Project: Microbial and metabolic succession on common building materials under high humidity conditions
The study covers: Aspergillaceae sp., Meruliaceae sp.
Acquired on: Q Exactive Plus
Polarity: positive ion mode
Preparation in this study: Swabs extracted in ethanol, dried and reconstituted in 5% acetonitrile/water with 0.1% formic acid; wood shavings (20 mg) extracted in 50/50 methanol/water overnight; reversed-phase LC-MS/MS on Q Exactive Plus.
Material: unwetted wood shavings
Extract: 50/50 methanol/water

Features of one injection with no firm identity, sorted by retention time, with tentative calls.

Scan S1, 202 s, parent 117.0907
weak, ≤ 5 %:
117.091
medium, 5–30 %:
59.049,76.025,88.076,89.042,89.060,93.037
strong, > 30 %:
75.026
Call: Composition C6H13O2+; not identified further. A better scan would help confirm this. Much of the strong signal is not assigned to this ion.

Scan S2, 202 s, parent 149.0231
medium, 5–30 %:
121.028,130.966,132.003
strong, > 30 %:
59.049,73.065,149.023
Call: Ion formula probably C8H5O3+. May be an in-source fragment. Much of the strong signal is not assigned to this ion.

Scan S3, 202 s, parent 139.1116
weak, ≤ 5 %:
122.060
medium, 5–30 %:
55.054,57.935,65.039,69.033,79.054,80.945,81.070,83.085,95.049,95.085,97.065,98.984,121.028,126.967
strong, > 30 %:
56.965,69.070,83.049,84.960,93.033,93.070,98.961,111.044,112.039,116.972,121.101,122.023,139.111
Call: Neutral losses: H2O to 121.101, C3H6 to 97.065, C2H6O to 93.070, C4H8 to 83.049. Main product ions: 121.101 C9H13+, 93.070 C7H9+, 83.049 C5H7O+, 69.070 C5H9+. Composition C9H15O+; not identified further. Much of the strong signal is not assigned to this ion.

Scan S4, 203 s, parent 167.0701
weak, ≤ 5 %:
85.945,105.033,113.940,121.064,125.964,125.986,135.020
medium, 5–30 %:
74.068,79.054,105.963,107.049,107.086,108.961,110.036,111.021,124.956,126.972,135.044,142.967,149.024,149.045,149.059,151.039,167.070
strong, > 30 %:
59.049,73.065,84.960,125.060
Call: Neutral losses: CH4O to 135.044, C2H2O to 125.060. Peaks explained: 125.060 C7H9O2+, 59.049 C3H7O+. Likely formula C9H10O3 ([M+H]+, ion C9H11O3+).

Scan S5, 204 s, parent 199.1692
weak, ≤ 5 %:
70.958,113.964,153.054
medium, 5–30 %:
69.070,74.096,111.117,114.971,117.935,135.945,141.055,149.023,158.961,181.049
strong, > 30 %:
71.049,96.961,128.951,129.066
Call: Assigned ions: 71.049 C4H7O+, 69.070 C5H9+. Likely formula C12H22O2 ([M+H]+, ion C12H23O2+). Much of the strong signal is not assigned to this ion.

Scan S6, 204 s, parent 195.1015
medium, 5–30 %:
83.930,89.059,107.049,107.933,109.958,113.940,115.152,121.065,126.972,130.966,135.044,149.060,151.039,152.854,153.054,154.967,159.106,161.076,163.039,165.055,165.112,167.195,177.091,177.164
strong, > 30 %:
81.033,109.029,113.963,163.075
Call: Neutral losses: H2O to 177.091, CH4O to 163.075. Peaks explained: 163.075 C10H11O2+, 151.039 C8H7O3+, 109.029 C6H5O2+, 81.033 C5H5O+. Likely formula C11H14O3 ([M+H]+, ion C11H15O3+). Confidence 0.75.

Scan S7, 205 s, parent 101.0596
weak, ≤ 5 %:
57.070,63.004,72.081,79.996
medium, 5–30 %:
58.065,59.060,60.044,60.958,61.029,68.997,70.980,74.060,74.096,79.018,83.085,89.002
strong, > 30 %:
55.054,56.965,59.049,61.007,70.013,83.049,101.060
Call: Neutral losses: H2O to 83.049, C2H2O to 59.049, CH2O2 to 55.054. Assigned ions: 83.049 C5H7O+, 61.029 C2H5O2+, 59.049 C3H7O+, 55.054 C4H7+. Likely formula C5H8O2 ([M+H]+, ion C5H9O2+).

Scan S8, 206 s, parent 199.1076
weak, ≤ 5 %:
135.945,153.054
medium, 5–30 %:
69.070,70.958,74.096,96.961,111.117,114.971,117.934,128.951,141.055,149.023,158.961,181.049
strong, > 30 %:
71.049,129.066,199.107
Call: Fragments: 129.066 C5H9N2O2+, 71.049 C4H7O+, 69.070 C5H9+. Likely formula C9H14N2O3 ([M+H]+, ion C9H15N2O3+). Confidence 0.85.

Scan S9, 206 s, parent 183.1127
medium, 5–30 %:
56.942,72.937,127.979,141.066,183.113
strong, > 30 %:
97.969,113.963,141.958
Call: Neutral losses: C3H6 to 141.066. Low-mass fragments fit 141.066 C6H9N2O2+.

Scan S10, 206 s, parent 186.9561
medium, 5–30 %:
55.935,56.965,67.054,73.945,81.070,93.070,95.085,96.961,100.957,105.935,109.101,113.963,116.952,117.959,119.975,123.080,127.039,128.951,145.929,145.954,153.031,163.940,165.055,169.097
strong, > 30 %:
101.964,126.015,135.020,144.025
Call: Likely inorganic or metal-containing ion. Confidence 0.80.

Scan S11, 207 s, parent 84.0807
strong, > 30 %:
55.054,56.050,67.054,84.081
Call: Neutral losses: NH3 to 67.054, C2H4 to 56.050. Peaks explained: 56.050 C3H6N+, 55.054 C4H7+. Likely formula C5H9N ([M+H]+, ion C5H10N+). Confidence 0.80.
Candidates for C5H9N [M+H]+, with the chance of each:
1,2,3,6-Tetrahydropyridine, C1=CCNCC1: 13%
2-methyl-1-pyrroline, CC1=NCCC1: 3%
something else: 84%

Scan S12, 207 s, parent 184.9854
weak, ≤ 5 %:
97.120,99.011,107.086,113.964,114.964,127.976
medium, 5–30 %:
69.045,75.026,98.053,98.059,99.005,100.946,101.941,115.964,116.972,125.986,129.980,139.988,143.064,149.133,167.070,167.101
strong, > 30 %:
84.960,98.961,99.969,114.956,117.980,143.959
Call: Likely inorganic or metal-containing ion. Confidence 0.80.

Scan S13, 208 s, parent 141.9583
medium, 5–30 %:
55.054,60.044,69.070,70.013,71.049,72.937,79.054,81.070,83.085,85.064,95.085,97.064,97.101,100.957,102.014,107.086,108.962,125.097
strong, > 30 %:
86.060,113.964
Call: Reads as iron adduct ion (FeC3H4NO2+). A better scan would help confirm this. Confidence 0.95.

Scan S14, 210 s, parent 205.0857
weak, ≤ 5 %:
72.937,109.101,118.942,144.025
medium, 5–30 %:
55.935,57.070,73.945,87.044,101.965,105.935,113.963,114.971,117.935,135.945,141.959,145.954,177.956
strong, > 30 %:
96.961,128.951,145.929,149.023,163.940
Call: Neutral losses: C4H8 to 149.023. Assigned ions: 149.023 C8H5O3+, 87.044 C4H7O2+, 57.070 C4H9+. [M+H-H2O]+ of C12H14O4; a weak lead is Monobutyl phthalate, CCCCOC(=O)c1ccccc1C(=O)O or something close to it. Much of the strong signal is not assigned to this ion.

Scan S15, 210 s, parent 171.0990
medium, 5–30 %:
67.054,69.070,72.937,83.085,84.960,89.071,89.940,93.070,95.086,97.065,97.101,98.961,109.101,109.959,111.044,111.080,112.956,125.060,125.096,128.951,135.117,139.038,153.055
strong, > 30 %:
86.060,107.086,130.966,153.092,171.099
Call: Composition C7H16NaO3+; not identified further. Another ion of the same compound would help confirm this. Much of the strong signal is not assigned to this ion.
